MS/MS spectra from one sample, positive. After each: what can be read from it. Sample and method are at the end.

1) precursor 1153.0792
601.518:158 603.533:9 629.548:16 825.767:7 827.783:14[C55H103O4+] 853.799:206[C57H105O4+] 855.814:169[C57H107O4+] 1136.053:53[C75H139O6+] 1153.080:999[C75H142NO6+ (precursor)]
Annotation: Best ion formula, uncertain: C75H142NO6+. Retention 13.0 min.

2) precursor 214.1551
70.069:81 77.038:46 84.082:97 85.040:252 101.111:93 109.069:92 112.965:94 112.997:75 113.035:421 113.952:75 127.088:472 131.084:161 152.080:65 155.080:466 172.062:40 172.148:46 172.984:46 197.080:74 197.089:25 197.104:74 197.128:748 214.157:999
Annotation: Best ion formula, uncertain: C10H20N3O2+. A better scan would help confirm this. Retention 18.3 min.

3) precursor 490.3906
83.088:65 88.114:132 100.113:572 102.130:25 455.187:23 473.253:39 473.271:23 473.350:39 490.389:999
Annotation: Small ions: 100.113 C6H14N+. Ranked ion formulas (unconfirmed): C30H52NO4+, score 0.10. Retention 17.1 min.

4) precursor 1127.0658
575.503:14 603.534:250 827.782:396[C55H103O4+] 829.798:12 855.816:12 1110.039:45[C73H137O6+] 1127.063:999[C73H140NO6+ (precursor)]
Annotation: Best ion formula, uncertain: C73H140NO6+. Retention 12.9 min.

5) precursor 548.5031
88.114:52 107.050:203[C7H7O+] 149.060:387[C9H9O2+] 163.111:64[C11H15O+] 167.070:206[C9H11O3+] 205.120:34 219.173:50 419.351:764[C27H47O3+] 475.413:999[C31H55O3+] 489.249:44 513.418:37 531.475:184[C35H63O3+] 548.505:765[C35H66NO3+ (precursor)]
Annotation: [M+NH4]+ of C35H62O3; probably Irganox 1076, CCCCCCCCCCCCCCCCCCOC(=O)CCc1cc(C(C)(C)C)c(O)c(C(C)(C)C)c1 or a near isomer. Retention 17.6 min.
Structure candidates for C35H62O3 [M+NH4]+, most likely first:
- Irganox 1076, CCCCCCCCCCCCCCCCCCOC(=O)CCc1cc(C(C)(C)C)c(O)c(C(C)(C)C)c1 0.38
- octadecyl 3-(2,3-ditert-butyl-4-hydroxyphenyl)propanoate, CCCCCCCCCCCCCCCCCCOC(=O)CCc1ccc(O)c(C(C)(C)C)c1C(C)(C)C 0.03
- something else 0.59

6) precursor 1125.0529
601.519:200 603.533:23 629.550:14[C41H73O4+] 799.755:9 825.769:256[C55H101O4+] 827.785:208[C55H103O4+] 1090.017:8 1108.026:75[C73H135O6+] 1125.050:999[C73H138NO6+ (precursor)]
Annotation: Best ion formula, uncertain: C73H138NO6+. Retention 12.5 min.

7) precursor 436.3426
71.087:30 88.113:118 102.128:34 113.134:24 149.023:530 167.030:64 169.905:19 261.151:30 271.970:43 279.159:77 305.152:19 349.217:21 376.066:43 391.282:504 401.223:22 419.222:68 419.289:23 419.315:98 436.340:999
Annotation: Best ion formula, uncertain: C26H46NO4+. The call may need more than this one scan. Retention 17.5 min.

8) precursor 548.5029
88.113:47 107.050:195[C7H7O+] 149.060:399[C9H9O2+] 163.111:60 167.070:239[C9H11O3+] 205.123:40[C13H17O2+] 219.169:30 419.351:934[C27H47O3+] 475.414:999[C31H55O3+] 531.478:133[C35H63O3+] 548.503:921[C35H66NO3+ (precursor)]
Annotation: [M+NH4]+ of C35H62O3; probably Irganox 1076, CCCCCCCCCCCCCCCCCCOC(=O)CCc1cc(C(C)(C)C)c(O)c(C(C)(C)C)c1 or a near isomer. Retention 16.4 min.
Structure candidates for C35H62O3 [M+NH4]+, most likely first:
- Irganox 1076, CCCCCCCCCCCCCCCCCCOC(=O)CCc1cc(C(C)(C)C)c(O)c(C(C)(C)C)c1 0.39
- octadecyl 3-(2,3-ditert-butyl-4-hydroxyphenyl)propanoate, CCCCCCCCCCCCCCCCCCOC(=O)CCc1ccc(O)c(C(C)(C)C)c1C(C)(C)C 0.03
- something else 0.58

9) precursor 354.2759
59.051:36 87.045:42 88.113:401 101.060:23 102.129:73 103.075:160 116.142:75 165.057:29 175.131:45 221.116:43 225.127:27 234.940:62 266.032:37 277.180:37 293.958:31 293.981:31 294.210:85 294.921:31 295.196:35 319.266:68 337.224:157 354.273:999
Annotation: Small ions: 102.129 C6H16N+, 88.113 C5H14N+, 87.045 C4H7O2+. Retention 17.7 min.

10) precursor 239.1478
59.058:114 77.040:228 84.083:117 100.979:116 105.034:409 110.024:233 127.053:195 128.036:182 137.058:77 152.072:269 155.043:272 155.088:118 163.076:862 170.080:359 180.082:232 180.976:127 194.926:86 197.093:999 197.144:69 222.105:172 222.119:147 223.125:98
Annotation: Unknown. Retention 18.2 min.

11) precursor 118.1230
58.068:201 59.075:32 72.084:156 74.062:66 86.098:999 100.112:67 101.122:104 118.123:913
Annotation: Mass differences fit CH4O to 86.098. Small ions: 100.112 C6H14N+. Retention 17.8 min.

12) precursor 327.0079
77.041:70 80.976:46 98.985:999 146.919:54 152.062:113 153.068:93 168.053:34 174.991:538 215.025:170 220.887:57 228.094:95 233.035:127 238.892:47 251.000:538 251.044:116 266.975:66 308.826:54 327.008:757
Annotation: Ion C9H19Cl3O4P+, likely [M+H]+ of C9H18Cl3O4P; structure open. Retention 18.4 min.

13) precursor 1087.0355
577.518:209 603.533:8 605.549:18[C39H73O4+] 785.737:20[C52H97O4+] 787.751:224[C52H99O4+] 813.768:249[C54H101O4+] 1070.008:16[C70H133O6+] 1087.033:999[C70H136NO6+ (precursor)]
Annotation: Ion C70H136NO6+, likely [M+NH4]+ of C70H132O6; structure open. Retention 12.6 min.

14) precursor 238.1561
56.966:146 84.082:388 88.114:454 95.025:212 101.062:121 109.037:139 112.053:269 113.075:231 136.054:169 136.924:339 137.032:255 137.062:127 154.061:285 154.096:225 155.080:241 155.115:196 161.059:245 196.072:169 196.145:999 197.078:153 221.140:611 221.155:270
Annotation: No confident match or formula. Retention 17.9 min.

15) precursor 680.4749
439.201:46[C26H32O4P+] 495.266:228[C30H40O4P+] 551.326:259 607.389:330[C38H56O4P+] 620.188:63 663.453:999[C42H64O4P+] 680.475:172[C42H67NO4P+ (precursor)]
Annotation: [M+NH4]+ of C42H63O4P; probably Tris(2,4-di-tert-butylphenyl)phosphate, CC(C)(C)c1ccc(OP(=O)(Oc2ccc(C(C)(C)C)cc2C(C)(C)C)Oc2ccc(C(C)(C)C)cc2C(C)(C)C)c(C(C)(C)C)c1 or a near isomer. Likely class: Organic phosphoric acids and derivatives. Retention 14.2 min.
Structure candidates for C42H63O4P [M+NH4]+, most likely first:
- Tris(2,4-di-tert-butylphenyl)phosphate, CC(C)(C)c1ccc(OP(=O)(Oc2ccc(C(C)(C)C)cc2C(C)(C)C)Oc2ccc(C(C)(C)C)cc2C(C)(C)C)c(C(C)(C)C)c1 0.36
- tris(3,5-ditert-butylphenyl) phosphate, CC(C)(C)c1cc(OP(=O)(Oc2cc(C(C)(C)C)cc(C(C)(C)C)c2)Oc2cc(C(C)(C)C)cc(C(C)(C)C)c2)cc(C(C)(C)C)c1 0.04
- something else 0.60

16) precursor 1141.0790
603.534:180 631.564:17[C41H75O4+] 813.766:18[C54H101O4+] 841.799:362[C56H105O4+] 1124.052:25[C74H139O6+] 1141.080:999[C74H142NO6+ (precursor)]
Annotation: Best ion formula, uncertain: C74H142NO6+. Retention 13.1 min.

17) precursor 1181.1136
601.518:112 603.533:13 629.550:23 853.800:9[C57H105O4+] 855.818:18[C57H107O4+] 881.831:170[C59H109O4+] 883.846:128[C59H111O4+] 1164.088:40[C77H143O6+] 1181.113:999[C77H146NO6+ (precursor)]
Annotation: Best ion formula, uncertain: C77H146NO6+. Retention 13.5 min.

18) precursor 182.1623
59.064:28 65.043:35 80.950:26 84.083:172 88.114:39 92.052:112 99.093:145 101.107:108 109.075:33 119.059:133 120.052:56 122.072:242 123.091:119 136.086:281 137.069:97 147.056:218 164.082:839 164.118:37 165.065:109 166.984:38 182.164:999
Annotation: Small ions: 101.107 C5H13N2+. Retention 16.6 min.

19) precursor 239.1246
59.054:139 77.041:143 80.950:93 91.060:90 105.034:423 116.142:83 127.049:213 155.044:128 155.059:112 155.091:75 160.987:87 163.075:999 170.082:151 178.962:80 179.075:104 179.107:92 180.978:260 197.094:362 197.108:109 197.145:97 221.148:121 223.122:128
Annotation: No confident match or formula. Retention 16.2 min.

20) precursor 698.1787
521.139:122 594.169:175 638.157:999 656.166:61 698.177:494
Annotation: Mass differences fit C2H4O2 to 638.157. Ranked ion formulas (unconfirmed): C26H36NO21+, score 0.08. Retention 12.9 min.

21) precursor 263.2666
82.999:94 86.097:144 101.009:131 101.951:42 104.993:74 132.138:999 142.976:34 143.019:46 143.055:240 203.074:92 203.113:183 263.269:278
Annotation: The ion at 132.138 would be the monomer if this is a proton-bound dimer. Retention 15.5 min.

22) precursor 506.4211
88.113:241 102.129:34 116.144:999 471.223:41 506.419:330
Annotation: Ranked ion formulas (unconfirmed): C31H56NO4+, score 0.50. Under C31H56NO4+: fragment formulas: 116.144 C7H18N+, 88.113 C5H14N+. Retention 13.1 min.

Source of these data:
Study design: Mice fed a 5% ethanol diet for 10 days were injected with adenovirus expressing shRNA against Bmal1 or a control shRNA (Lacz) to test how Bmal1 knockdown affects liver metabolism. Liver tissue from each group was pooled. Pooled plasma, lipid standards and pooled experiment samples served as QC and standards.
Run type: pooled QC
Method: positive mode
Study: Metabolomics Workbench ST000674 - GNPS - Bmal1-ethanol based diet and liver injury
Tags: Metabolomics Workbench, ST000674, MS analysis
